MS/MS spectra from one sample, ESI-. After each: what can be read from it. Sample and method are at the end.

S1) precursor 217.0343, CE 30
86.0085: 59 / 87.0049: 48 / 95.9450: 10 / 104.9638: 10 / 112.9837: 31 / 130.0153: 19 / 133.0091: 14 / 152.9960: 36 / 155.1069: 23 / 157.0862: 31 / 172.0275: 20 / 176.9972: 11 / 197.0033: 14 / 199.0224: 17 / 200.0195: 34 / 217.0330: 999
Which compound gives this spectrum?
Precursor loses H2O to 199.0224. Formula: undetermined. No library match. RT = 8.4 min

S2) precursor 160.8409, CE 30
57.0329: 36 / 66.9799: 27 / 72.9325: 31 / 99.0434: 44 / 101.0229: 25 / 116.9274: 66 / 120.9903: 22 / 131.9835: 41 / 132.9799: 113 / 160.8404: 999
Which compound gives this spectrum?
Reads as inorganic or metal-containing ion. This scan alone may not settle the call. Estimated probability 0.78. RT = 8.8 min

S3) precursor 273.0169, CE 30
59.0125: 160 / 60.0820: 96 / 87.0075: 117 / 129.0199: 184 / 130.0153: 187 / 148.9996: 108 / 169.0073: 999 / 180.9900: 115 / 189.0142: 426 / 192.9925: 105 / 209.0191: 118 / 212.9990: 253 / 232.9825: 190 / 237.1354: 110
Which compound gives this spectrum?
Formula: undetermined. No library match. RT = 8.8 min

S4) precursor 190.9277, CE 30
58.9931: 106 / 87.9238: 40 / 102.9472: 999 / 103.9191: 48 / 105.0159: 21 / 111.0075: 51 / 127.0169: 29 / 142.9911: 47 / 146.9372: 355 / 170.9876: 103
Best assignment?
Reads as inorganic or metal-containing ion. Estimated probability 0.80. RT = 8.8 min

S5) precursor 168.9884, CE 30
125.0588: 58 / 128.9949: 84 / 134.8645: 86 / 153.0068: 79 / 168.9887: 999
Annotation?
Reads as inorganic or metal-containing ion. This scan alone may not settle the call. Estimated probability 0.78. RT = 8.8 min

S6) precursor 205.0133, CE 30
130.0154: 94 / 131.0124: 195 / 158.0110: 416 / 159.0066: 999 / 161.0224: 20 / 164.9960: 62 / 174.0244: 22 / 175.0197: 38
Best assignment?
Precursor loses CH2O2 to 159.0066, C2H2O3 to 131.0124. Candidate ion formulas, none certain: C5H6ClN4O3-, score 0.78. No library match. RT = 8.5 min

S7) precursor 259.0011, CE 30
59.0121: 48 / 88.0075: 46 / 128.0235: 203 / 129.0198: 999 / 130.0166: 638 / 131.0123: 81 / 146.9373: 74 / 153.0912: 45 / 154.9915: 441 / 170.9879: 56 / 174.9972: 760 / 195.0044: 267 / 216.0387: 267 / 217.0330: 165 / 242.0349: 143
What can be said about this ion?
Best ion formula, uncertain: C10H8ClO6-. Another ion of the same compound would help confirm this. RT = 8.4 min

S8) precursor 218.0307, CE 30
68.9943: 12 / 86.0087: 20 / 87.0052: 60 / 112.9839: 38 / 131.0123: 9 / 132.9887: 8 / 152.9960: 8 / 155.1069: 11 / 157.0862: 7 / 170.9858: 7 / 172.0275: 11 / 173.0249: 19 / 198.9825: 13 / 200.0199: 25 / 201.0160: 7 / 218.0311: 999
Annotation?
Formula: undetermined. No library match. RT = 8.6 min

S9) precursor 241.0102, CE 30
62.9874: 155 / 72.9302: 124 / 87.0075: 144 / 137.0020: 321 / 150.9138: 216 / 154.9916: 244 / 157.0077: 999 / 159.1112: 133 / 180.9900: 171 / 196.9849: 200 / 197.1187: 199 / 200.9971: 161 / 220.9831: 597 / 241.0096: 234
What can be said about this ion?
Ion formula C6H4F7O2-; adduct and structure open. This scan alone may not settle the call. RT = 8.7 min

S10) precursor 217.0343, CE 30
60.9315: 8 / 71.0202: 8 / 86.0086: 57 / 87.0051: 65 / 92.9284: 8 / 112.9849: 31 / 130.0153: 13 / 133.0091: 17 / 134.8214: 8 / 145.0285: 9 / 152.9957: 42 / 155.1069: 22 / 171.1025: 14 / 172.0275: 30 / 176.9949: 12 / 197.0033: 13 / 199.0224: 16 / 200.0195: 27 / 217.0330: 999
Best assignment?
Precursor loses H2O to 199.0224. Formula: undetermined. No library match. RT = 8.8 min

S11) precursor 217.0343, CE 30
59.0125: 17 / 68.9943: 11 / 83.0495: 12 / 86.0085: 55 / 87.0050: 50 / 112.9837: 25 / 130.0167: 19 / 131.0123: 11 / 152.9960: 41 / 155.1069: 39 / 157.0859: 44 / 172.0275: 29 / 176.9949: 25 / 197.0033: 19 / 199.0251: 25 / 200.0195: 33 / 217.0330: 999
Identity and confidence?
Formula: undetermined. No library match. RT = 8.6 min

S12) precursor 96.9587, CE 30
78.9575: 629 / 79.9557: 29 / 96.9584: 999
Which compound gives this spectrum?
Reads as inorganic or metal-containing ion. Estimated probability 0.65. RT = 8.8 min

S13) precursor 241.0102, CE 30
85.9684: 145 / 91.0267: 157 / 137.0005: 614 [C5HF4-] / 150.9138: 336 / 154.9916: 233 / 157.0078: 999 [C5H2F5-] / 177.0128: 279 [C5H3F6-] / 180.9923: 351 / 196.9823: 264 [C4F7O-] / 197.1187: 168 / 199.9819: 141 / 200.9971: 202 / 202.1071: 209 / 220.9831: 659
Which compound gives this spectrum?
Best ion formula, uncertain: C6H4F7O2-. This scan alone may not settle the call. Estimated probability 0.73. RT = 8.5 min

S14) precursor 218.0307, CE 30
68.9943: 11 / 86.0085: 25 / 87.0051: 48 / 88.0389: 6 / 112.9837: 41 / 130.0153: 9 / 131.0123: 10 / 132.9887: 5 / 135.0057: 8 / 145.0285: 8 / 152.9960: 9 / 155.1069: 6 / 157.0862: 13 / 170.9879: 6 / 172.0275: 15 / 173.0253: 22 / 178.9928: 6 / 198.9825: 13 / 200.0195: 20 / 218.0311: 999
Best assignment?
Precursor loses H2O to 200.0195. Formula: undetermined. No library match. RT = 8.4 min

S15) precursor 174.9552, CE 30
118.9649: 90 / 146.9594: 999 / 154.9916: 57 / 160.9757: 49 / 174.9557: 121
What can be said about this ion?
Reads as calcium adduct ion (CaC3H3O6-). This scan alone may not settle the call. Estimated probability 0.84. RT = 8.7 min

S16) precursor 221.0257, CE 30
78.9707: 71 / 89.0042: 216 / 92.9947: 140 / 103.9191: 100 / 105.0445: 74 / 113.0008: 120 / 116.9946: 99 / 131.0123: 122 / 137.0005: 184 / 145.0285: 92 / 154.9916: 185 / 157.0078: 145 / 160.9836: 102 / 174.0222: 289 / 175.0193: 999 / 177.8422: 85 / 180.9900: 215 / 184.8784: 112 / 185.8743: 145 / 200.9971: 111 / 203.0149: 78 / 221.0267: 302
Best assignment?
Precursor loses CH2O2 to 175.0193, CH2O2 + H2O to 157.0078. Formula: undetermined. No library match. RT = 8.5 min

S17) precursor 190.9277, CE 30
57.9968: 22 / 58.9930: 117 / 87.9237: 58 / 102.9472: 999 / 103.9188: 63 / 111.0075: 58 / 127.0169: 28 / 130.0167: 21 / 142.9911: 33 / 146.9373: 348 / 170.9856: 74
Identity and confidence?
Reads as inorganic or metal-containing ion. Estimated probability 0.80. RT = 8.4 min

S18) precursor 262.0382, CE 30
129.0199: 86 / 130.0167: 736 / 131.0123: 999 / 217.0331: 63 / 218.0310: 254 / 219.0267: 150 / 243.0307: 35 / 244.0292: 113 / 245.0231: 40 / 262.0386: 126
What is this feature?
Reads as metal adduct ion. Estimated probability 0.60. RT = 8.5 min

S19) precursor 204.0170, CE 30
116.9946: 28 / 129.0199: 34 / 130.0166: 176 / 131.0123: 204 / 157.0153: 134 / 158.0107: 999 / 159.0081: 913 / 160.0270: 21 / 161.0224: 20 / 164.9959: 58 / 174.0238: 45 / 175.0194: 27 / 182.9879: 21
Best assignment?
Precursor loses CH2O2 to 158.0107, C2H2O3 to 130.0166. Formula: undetermined. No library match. RT = 8.7 min

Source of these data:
Organism or sample type: Homo sapiens
Mass spectrometer: Agilent 6545 QTOF
Preparation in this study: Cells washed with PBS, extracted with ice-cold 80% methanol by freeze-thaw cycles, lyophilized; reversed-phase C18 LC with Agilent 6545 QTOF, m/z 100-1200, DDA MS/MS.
Sample: strain: MDA-MB-231; material: breast cancer cells; extract: 80% methanol; genotype: control (empty vector); chromatography: Reversed phase; Agilent InfityLab Poroshell 120 SB-C18 (100 x 2.1mm, 2.7um)
Title: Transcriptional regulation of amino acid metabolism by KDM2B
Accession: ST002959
